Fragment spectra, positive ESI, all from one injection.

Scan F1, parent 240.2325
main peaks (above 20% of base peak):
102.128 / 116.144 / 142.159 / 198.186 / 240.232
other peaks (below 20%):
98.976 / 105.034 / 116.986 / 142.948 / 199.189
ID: Ion formula probably C15H30NO+. Estimated probability 0.81. Eluted at 0.9 min.
Assigned peaks: 102.128 = C6H16N+ (C9H14O lost) | 116.144 = C7H18N+ (C8H12O lost) | 142.159 = C9H20N+ (C6H10O lost) | 198.186 = C12H24NO+ (C3H6 lost) | 240.232 = precursor

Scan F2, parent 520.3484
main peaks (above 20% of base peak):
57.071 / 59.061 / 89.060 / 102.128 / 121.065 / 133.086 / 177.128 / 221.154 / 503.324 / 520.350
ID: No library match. Candidate ion formulas, none certain: C26H50NO9+ (80% of fragment height). Assuming C26H50NO9+: peaks explained: 503.324 C26H47O9+, 221.154 C14H21O2+, 177.128 C12H17O+, 133.086 C6H13O3+, 121.065 C8H9O+, 89.060 C4H9O2+, 57.071 C4H9+. Losses from the precursor: NH3 to 503.324. Eluted at 0.9 min.

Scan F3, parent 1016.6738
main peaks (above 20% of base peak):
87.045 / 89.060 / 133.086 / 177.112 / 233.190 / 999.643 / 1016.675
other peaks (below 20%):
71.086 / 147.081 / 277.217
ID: C50H98NO19+; most likely C50H94O19 as [M+NH4]+. No structure assigned. Estimated probability 0.89. Eluted at 1.1 min.
Assigned peaks: 71.086 = C5H11+ | 87.045 = C4H7O2+ | 89.060 = C4H9O2+ | 133.086 = C6H13O3+ | 147.081 = C10H11O+ | 177.112 = C8H17O4+ | 277.217 = C18H29O2+ | 1016.675 = precursor
Ranked candidates for C50H94O19 [M+NH4]+: CC(C)(C)CC(C)(C)c1ccc(OCCOCCOCCOCCOCCOCCOCCOCCOCCOCCOCCOCCOCCOCCOCCOCCOCCOCCO)cc1 0.48 | CCCCCCCCc1ccc(OCCOCCOCCOCCOCCOCCOCCOCCOCCOCCOCCOCCOCCOCCOCCOCCOCCOCCO)cc1 0.21 | none of these 0.31

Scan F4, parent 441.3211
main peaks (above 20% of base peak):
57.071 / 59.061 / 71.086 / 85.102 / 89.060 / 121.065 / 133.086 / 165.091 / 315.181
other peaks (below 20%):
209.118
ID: Tentatively CCCCCCC(C)(C)c1ccc(OCCOCCOCCOCCOCCO)cc1 or a related isomer (C25H44O6, [M+H]+). Class: Benzene and substituted derivatives. Estimated probability 0.51. Eluted at 1.5 min.
Assigned peaks: 57.071 = C4H9+ | 71.086 = C5H11+ | 85.102 = C6H13+ | 121.065 = C8H9O+ | 165.091 = C10H13O2+ | 209.118 = C12H17O3+ | 315.181 = C16H27O6+ (C9H18 lost)
Ranked candidates for C25H44O6 [M+H]+: CCCCCCC(C)(C)c1ccc(OCCOCCOCCOCCOCCO)cc1 0.19 | CCCCCCCCCc1ccc(OCCOCCOCCOCCOCCO)cc1 0.13 | none of these 0.68

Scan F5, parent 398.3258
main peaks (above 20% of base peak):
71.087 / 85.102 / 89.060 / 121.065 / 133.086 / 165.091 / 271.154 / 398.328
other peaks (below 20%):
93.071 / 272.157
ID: C23H44NO4+; most likely C23H40O4 as [M+NH4]+. No structure assigned. Class: Phenol ethers. Estimated probability 0.85. Eluted at 1.6 min.
Assigned peaks: 71.087 = C5H11+ | 85.102 = C6H13+ | 93.071 = C7H9+ | 121.065 = C8H9O+ | 165.091 = C10H13O2+ | 398.328 = precursor

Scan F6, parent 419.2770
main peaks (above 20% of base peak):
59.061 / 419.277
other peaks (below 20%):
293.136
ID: The ion is C23H40NaO5+. Another ion of the same compound would help confirm this. Eluted at 1.7 min.

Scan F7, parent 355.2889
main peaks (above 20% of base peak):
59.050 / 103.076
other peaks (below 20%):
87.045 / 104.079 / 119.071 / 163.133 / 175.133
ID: C17H40NO6+; most likely C17H36O6 as [M+NH4]+. No structure assigned. What was isolated is the M+1 isotope of that ion. Estimated probability 0.84. Eluted at 2.9 min.

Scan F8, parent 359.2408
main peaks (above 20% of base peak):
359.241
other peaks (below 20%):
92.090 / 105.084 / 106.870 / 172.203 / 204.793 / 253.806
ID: The ion is C17H36NaO6+. Another ion of the same compound would help confirm this. Eluted at 4.5 min.

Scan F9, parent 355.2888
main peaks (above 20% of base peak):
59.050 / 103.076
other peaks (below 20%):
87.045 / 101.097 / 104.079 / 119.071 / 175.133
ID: C17H40NO6+; most likely C17H36O6 as [M+NH4]+. No structure assigned. What was isolated is the M+1 isotope of that ion. Estimated probability 0.81. Eluted at 5.0 min.

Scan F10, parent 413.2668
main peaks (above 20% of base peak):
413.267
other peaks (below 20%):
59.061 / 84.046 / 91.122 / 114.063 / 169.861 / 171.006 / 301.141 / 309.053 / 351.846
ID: Tentatively Dioctyl Phthalate, CCCCCCCCOC(=O)c1ccccc1C(=O)OCCCCCCCC or a related isomer (C24H38O4, [M+Na]+). Class: Benzene and substituted derivatives. Estimated probability 0.66. Eluted at 5.7 min.
Assigned peaks: 301.141 = C16H22NaO4+ (C8H16 lost) | 413.267 = precursor
Ranked candidates for C24H38O4 [M+Na]+: Dioctyl Phthalate, CCCCCCCCOC(=O)c1ccccc1C(=O)OCCCCCCCC 0.49 | Diisooctyl phthalate, CC(C)CCCCCOC(=O)c1ccccc1C(=O)OCCCCCC(C)C 0.07 | CCCCCCC(C)OC(=O)c1ccccc1C(=O)OC(C)CCCCCC 0.04 | none of these 0.40

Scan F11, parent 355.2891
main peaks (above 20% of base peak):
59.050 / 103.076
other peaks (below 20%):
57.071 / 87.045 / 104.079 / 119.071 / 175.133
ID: C17H40NO6+; most likely C17H36O6 as [M+NH4]+. No structure assigned. What was isolated is the M+1 isotope of that ion. Estimated probability 0.79. Eluted at 6.2 min.

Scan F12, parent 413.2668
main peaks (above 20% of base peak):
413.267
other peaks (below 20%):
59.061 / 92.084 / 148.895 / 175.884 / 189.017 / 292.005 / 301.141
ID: The ion is C24H38NaO4+. Eluted at 8.3 min.

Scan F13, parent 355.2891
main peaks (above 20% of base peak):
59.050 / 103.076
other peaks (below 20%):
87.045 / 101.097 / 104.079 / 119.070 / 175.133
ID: C17H40NO6+; most likely C17H36O6 as [M+NH4]+. No structure assigned. What was isolated is the M+1 isotope of that ion. Estimated probability 0.80. Eluted at 9.0 min.

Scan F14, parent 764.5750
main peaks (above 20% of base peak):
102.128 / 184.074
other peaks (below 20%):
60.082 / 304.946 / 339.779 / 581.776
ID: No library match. Formula: undetermined. Low-mass fragments fit 102.128 C6H16N+, 60.082 C3H10N+. Eluted at 10.6 min.

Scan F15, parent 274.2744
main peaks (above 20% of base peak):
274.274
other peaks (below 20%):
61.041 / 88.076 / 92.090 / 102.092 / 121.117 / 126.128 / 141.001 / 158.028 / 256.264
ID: The ion is C16H36NO2+. Eluted at 10.9 min.

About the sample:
Organism or sample type: Homo sapiens
Preparation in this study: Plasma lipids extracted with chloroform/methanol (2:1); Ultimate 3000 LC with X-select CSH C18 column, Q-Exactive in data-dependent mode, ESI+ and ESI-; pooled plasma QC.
This injection: extract: chloroform/methanol (2:1); method: positive mode (ESI+); material: plasma
Title: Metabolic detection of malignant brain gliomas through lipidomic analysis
Keywords: Malignant brain gliomas, Lipidomics
